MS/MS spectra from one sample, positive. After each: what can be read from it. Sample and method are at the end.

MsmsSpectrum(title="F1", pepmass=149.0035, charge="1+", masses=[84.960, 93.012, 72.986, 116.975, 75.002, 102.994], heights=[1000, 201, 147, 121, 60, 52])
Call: Likely inorganic or metal-containing ion. RT 21.9 min.

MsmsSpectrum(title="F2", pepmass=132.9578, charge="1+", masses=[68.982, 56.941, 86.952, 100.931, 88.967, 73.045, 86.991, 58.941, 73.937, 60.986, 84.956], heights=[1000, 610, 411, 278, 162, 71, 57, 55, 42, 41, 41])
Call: Likely inorganic or metal-containing ion. RT 21.9 min.

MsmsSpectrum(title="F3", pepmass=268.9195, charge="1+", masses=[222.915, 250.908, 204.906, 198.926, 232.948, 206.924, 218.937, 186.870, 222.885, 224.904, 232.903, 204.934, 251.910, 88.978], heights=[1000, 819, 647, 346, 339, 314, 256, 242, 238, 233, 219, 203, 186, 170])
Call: Likely inorganic or metal-containing ion. RT 22.0 min.

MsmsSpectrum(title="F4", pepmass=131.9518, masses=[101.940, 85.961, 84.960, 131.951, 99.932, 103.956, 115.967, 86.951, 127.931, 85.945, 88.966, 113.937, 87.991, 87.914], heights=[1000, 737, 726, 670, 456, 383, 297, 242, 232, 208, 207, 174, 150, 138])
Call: Likely inorganic or metal-containing ion. RT 22.0 min.

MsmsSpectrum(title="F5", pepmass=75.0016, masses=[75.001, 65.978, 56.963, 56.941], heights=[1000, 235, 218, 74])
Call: Likely inorganic or metal-containing ion. A better scan would help confirm this. RT 22.1 min.

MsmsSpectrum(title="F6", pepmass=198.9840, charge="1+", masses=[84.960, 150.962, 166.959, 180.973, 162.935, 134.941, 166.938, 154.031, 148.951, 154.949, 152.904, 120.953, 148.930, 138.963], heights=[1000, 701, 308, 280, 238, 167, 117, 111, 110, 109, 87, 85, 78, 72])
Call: Likely inorganic or metal-containing ion. RT 22.1 min.

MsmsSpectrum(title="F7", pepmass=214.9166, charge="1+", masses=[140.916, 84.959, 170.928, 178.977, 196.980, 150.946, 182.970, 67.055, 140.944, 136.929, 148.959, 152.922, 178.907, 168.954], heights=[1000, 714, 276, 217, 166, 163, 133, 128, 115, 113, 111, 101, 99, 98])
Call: Likely inorganic or metal-containing ion. RT 22.1 min.

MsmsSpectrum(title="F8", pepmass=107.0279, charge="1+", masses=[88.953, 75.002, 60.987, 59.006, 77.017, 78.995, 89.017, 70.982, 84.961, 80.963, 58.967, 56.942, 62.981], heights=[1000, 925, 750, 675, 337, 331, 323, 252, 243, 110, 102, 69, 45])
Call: Mass differences fit H2O to 89.017, CH2O to 77.017, CH4O to 75.002, C2H6O to 60.987. RT 22.2 min.

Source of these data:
Organism: Mus musculus
MS platform: 6545 Q-TOF LC/MS
Preparation in this study: BALF extracted with chloroform-methanol-water (1:3:1); LC-MS/MS on Agilent 6545 Q-TOF, Poroshell 120 SB-C18 column (2.1x100 mm, 2.7 um), positive mode.
Sample metadata: health: ARDS model; treatment: sham (no EV treatment); latitude and longitude as deposited: 40.00 N, 83.02 W; material: bronchoalveolar lavage fluid; extract: chloroform-methanol-water (1:3:1)
Title: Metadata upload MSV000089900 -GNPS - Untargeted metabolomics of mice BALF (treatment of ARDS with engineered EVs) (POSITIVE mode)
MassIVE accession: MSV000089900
